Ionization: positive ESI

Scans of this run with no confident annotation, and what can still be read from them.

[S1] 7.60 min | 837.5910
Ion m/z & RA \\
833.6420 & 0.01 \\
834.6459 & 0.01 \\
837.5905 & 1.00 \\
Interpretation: Best ion formula, uncertain: C42H86NaO14+. This ion alone may not settle the call.

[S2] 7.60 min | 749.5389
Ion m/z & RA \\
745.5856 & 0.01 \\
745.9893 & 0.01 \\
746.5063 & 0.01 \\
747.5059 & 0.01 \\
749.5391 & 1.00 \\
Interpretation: Best ion formula, uncertain: C38H78NaO12+. This ion alone may not settle the call.

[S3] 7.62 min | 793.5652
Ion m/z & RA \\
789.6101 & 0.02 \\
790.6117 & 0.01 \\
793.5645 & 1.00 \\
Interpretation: Best ion formula, uncertain: C40H82NaO13+. This ion alone may not settle the call.

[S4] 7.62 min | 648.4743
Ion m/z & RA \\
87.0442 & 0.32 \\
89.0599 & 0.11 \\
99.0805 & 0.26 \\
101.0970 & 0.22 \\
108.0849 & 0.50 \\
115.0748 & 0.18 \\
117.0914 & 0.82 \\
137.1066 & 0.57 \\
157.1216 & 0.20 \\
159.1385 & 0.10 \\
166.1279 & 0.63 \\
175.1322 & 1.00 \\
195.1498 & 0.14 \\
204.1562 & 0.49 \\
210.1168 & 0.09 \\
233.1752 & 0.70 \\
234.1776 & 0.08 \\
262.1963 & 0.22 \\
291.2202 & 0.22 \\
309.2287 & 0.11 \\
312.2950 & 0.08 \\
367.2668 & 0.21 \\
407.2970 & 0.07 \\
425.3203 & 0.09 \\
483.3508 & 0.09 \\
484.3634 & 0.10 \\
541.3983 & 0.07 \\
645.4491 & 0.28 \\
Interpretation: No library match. Formula: undetermined. Small ions: 137.1066 C8H13N2+, 117.0914 C6H13O2+, 99.0805 C6H11O+, 89.0599 C4H9O2+, 87.0442 C4H7O2+.

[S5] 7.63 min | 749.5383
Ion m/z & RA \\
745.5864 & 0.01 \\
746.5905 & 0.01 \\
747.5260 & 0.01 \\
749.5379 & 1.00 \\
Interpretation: Best ion formula, uncertain: C38H78NaO12+. This ion alone may not settle the call.

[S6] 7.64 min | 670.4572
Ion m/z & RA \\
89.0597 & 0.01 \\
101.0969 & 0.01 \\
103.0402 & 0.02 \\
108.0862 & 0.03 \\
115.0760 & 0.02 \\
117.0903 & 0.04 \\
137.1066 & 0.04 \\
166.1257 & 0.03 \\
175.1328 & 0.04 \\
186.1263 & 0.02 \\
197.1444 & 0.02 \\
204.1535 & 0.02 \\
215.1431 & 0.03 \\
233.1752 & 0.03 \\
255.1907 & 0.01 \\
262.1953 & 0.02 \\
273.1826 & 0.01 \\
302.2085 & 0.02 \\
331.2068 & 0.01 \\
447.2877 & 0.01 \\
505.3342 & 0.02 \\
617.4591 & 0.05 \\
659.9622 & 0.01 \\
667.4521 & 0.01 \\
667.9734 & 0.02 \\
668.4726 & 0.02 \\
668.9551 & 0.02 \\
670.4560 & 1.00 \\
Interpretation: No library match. Formula: undetermined. Small ions: 137.1066 C8H13N2+, 89.0597 C4H9O2+.

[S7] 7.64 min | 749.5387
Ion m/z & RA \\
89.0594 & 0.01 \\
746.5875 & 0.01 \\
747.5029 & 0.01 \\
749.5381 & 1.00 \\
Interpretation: Best ion formula, uncertain: C38H78NaO12+. This ion alone may not settle the call.

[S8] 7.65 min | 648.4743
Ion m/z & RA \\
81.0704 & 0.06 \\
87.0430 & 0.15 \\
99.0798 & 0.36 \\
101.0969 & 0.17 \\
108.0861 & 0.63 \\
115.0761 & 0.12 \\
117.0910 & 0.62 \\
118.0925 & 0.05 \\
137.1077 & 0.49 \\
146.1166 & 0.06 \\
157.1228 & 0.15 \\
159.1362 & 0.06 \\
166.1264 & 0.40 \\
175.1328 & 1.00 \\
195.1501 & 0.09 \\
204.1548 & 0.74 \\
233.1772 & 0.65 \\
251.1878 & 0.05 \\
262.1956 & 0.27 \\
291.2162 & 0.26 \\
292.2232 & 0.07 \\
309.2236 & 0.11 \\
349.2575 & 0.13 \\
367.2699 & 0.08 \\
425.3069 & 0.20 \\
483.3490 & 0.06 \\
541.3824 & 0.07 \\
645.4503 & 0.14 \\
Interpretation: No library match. Formula: undetermined. Small ions: 137.1077 C8H13N2+, 117.0910 C6H13O2+, 81.0704 C6H9+.

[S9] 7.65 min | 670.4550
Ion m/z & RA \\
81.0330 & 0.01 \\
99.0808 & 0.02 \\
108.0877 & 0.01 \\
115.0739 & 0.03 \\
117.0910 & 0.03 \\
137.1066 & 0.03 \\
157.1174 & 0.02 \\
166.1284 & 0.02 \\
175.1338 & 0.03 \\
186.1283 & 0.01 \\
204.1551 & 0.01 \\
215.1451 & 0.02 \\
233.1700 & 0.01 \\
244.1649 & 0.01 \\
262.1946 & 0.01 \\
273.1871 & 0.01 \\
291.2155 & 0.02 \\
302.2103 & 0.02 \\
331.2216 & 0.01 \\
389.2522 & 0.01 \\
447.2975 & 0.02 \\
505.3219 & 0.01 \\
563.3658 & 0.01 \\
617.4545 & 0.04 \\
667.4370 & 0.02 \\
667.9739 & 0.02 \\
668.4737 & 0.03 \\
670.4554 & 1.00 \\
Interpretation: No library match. Formula: undetermined. Small ions: 137.1066 C8H13N2+, 117.0910 C6H13O2+, 99.0808 C6H11O+.

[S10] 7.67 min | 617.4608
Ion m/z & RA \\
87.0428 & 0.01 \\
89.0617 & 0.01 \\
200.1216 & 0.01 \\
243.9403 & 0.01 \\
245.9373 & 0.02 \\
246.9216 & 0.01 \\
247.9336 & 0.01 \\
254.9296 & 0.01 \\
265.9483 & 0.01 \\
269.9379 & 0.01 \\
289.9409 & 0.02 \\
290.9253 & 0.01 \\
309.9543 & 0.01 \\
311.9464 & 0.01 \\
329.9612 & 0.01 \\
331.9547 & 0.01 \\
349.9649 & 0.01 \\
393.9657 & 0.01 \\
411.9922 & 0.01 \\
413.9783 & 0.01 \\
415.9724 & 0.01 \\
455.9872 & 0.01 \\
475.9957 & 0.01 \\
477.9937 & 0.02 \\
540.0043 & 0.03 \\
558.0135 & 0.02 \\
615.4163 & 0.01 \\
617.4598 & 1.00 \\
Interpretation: Best ion formula, uncertain: C32H66NaO9+. This ion alone may not settle the call.

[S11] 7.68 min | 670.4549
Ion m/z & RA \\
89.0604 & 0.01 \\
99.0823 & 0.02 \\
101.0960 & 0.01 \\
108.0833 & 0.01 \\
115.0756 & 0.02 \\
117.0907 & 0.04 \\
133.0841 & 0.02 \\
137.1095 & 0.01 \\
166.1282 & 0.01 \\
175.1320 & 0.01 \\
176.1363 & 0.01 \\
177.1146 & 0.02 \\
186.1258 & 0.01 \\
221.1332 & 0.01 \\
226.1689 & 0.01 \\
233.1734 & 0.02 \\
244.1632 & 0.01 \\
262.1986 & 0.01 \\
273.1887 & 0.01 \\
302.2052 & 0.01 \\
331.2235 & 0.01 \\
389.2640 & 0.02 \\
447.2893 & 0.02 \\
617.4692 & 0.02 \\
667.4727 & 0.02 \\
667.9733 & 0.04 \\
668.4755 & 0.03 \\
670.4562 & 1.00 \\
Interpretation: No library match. Formula: undetermined. Small ions: 117.0907 C6H13O2+, 115.0756 C6H11O2+, 101.0960 C6H13O+.

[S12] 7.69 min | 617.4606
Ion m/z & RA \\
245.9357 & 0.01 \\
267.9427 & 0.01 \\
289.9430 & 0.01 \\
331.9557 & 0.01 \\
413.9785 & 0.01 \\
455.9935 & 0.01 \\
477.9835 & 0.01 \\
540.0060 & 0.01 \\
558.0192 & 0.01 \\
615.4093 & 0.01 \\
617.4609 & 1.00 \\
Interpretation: Best ion formula, uncertain: C32H66NaO9+. This ion alone may not settle the call.

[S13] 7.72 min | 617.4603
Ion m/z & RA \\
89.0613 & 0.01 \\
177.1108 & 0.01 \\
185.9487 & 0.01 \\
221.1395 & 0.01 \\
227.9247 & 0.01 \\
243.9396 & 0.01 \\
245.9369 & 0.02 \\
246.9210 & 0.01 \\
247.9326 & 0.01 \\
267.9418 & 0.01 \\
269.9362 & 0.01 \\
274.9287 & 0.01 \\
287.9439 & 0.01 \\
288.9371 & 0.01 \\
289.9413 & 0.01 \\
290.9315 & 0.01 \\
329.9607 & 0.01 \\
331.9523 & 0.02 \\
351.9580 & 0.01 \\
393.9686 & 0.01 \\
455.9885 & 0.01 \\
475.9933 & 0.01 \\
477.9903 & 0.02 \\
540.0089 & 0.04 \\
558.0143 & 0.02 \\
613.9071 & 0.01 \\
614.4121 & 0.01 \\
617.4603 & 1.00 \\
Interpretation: Best ion formula, uncertain: C32H66NaO9+. This ion alone may not settle the call.

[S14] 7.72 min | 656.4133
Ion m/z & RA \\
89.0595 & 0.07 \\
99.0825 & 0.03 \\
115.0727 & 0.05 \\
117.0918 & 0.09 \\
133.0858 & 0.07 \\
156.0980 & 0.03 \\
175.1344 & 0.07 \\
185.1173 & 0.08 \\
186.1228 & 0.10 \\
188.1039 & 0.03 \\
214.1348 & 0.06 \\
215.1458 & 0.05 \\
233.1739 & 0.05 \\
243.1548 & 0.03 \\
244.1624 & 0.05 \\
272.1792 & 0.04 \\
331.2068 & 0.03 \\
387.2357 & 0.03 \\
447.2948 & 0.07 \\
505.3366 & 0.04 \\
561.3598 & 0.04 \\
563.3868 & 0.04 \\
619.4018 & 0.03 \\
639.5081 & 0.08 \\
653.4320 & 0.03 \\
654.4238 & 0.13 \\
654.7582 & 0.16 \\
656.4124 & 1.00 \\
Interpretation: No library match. Formula: undetermined. Small ions: 133.0858 C6H13O3+, 89.0595 C4H9O2+.

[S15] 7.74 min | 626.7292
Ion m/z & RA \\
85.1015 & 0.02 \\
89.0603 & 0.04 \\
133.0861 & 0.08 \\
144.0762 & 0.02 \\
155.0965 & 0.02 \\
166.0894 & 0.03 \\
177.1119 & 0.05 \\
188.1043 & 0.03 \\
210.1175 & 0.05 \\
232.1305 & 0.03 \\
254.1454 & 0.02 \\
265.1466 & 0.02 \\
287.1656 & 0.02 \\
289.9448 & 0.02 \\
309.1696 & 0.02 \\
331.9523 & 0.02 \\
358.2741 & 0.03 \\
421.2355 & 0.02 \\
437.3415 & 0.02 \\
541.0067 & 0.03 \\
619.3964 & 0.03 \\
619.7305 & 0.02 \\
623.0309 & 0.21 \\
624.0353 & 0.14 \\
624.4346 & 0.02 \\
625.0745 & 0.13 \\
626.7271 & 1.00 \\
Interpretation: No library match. Formula: undetermined. Small ions: 144.0762 C5H10N3O2+, 133.0861 C6H13O3+, 85.1015 C6H13+.
